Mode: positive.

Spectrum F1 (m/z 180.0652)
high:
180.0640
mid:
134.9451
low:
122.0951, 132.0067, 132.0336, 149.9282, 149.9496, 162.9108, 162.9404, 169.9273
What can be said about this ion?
Ion formula probably C7H11NNaO3+. This ion alone may not settle the call. tR 230 s.

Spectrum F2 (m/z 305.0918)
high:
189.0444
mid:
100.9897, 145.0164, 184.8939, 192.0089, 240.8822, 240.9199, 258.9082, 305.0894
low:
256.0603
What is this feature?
Formula candidates: C11H18N2O6P+ (47% of fragment height). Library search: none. tR 220 s.

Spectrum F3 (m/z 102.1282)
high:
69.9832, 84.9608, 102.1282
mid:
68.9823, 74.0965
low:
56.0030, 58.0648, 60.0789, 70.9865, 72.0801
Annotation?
Likely formula C6H15N ([M+H]+, ion C6H16N+). Much of the strong signal is not assigned to this ion. tR 239 s.

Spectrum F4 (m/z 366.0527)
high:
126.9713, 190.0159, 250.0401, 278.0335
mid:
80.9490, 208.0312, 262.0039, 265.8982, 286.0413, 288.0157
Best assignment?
Formula candidates: C12H16NO10S+ (72% of fragment height). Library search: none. tR 226 s.

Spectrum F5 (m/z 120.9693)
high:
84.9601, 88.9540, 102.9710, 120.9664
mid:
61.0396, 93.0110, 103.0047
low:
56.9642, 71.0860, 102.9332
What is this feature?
Reads as inorganic or metal-containing ion. Confidence 0.80. tR 246 s.

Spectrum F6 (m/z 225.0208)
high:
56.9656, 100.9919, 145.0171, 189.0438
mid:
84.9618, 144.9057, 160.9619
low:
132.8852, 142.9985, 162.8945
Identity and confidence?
Reads as metal adduct ion. Confidence 0.62. tR 217 s.

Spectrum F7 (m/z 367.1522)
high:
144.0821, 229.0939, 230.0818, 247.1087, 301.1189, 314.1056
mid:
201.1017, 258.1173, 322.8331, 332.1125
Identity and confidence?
Formula candidates: C17H23N2O7+ (75% of fragment height). Top candidate: [M+H]+ of C17H22N2O7. Under C17H23N2O7+: fragments: 332.1125 C17H18NO6+, 314.1056 C17H16NO5+, 301.1189 C16H17N2O4+, 247.1087 C13H15N2O3+, 230.0818 C13H12NO3+, 201.1017 C12H13N2O+, 144.0821 C10H10N+. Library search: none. tR 239 s.

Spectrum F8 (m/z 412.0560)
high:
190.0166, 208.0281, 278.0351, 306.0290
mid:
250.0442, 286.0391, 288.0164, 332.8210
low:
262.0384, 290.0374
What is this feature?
Formula candidates: C13H18NO12S+ (74% of fragment height). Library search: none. tR 227 s.

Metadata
Organism: Mus musculus
Instrument: 6545 Q-TOF LC/MS
Preparation in this study: BALF extracted with chloroform-methanol-water (1:3:1); Agilent 6545 Q-TOF, Poroshell 120 SB-C18 reversed-phase column, positive ESI mode, MS1 threshold 1E4, MS2 1E3.
Study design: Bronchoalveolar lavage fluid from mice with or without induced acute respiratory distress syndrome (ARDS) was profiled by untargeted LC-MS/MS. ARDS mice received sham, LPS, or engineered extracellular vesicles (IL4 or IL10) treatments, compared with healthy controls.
Health: ARDS
Treatment: ARDS, sham treatment
Extract: chloroform-methanol-water (1:3:1)
Latitude and longitude as deposited: 40.00 N, 83.02 W
Material: bronchoalveolar lavage fluid
Data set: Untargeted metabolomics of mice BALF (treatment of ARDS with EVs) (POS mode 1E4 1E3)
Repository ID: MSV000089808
